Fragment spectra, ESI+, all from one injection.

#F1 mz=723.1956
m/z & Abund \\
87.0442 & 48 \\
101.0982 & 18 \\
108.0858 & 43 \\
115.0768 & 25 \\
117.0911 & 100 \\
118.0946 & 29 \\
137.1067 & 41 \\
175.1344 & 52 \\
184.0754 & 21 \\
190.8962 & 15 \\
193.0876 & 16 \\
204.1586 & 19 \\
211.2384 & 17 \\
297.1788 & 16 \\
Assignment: Low-mass fragments fit 115.0768 C6H11O2+, 87.0442 C4H7O2+. No formula scored well. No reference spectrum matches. Retention 8.3 min.

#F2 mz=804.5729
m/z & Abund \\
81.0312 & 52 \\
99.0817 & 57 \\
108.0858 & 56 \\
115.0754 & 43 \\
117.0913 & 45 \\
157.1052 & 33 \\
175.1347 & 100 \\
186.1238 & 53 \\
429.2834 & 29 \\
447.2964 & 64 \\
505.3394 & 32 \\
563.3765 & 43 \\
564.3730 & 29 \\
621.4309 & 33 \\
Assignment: Low-mass fragments fit 99.0817 C6H11O+. No formula scored well. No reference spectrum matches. Retention 8.7 min.

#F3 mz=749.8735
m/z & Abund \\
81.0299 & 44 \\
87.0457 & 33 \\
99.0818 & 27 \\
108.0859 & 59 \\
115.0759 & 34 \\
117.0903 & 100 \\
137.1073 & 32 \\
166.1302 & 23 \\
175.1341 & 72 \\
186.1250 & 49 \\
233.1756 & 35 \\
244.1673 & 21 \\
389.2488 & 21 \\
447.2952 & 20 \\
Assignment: Low-mass fragments fit 137.1073 C8H13N2+, 99.0818 C6H11O+. No formula scored well. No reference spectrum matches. Retention 8.9 min.

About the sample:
Sample origin: Homo sapiens
Instrument: maXis
Material: stool
Clinical group: vaginal birth
Extract: 90% EtOH
Treatment: antibiotic use within <1 week
Title: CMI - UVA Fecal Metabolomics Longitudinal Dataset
